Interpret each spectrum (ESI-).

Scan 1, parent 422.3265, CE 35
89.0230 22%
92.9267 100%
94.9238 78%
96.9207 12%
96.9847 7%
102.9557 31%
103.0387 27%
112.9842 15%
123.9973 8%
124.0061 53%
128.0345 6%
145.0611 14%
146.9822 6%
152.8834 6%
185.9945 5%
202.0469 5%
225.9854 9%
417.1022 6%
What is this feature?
Small ions: 145.0611 C5H9N2O3-, 128.0345 C5H6NO3-. Elutes at 0.5 min.

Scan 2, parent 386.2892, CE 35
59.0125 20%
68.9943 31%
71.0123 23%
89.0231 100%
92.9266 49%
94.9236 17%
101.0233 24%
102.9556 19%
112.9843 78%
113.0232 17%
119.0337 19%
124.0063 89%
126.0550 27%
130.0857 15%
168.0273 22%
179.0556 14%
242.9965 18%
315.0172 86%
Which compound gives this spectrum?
No annotation. Elutes at 0.6 min.

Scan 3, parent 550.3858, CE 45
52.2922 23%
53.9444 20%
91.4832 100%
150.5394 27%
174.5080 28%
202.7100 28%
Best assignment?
Ion formula probably C28H57NO7P-. This ion alone may not settle the call. Some main peaks are unassigned, so the spectrum may be mixed. Elutes at 2.2 min.

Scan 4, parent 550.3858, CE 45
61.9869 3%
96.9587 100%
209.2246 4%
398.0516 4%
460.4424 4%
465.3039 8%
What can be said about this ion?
Ion formula probably C28H57NO7P-. This ion alone may not settle the call. Some main peaks are unassigned, so the spectrum may be mixed. Elutes at 2.3 min.

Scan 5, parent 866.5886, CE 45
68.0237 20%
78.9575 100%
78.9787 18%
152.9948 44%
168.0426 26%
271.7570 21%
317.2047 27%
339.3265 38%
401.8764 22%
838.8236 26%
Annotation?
Ion formula probably C48H85NO10P-. This scan alone may not settle the call. Some main peaks are unassigned, so the spectrum may be mixed. Elutes at 12.2 min.

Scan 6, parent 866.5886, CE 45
77.0060 8%
78.9577 100%
96.9681 13%
152.9950 60% (C3H6O5P-)
223.2683 10%
227.2081 11%
281.2477 18% (C18H33O2-)
283.2644 27% (C18H35O2-)
287.0595 11%
339.3271 51% (C22H43O2-)
395.1400 12% (C23H24O4P-)
411.9090 10%
415.4024 12%
440.4621 11%
570.8635 10%
575.1060 11%
What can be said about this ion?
Composition C48H85NO10P-; not identified further. Likely class: Glycerophospholipids. Elutes at 13.7 min.

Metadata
Organism: Homo sapiens
Instrument: Thermo LTQ XL
Study design: Lipidomic profiling of lung tissue from non-small cell lung cancer patients (adenocarcinoma and squamous cell carcinoma) to find discriminant lipids. Tumor tissue was compared with paired adjacent and distant normal tissue, with discovery and validation sets.
Material: lung tissue
Sample: chromatography: Reversed phase; ACQUITY UPLC BEH C18 (50 x 2.1mm,1.7um)
Project: Tissue Lipidomic Profiling for Detection of Non-Small Cell Lung Cancer
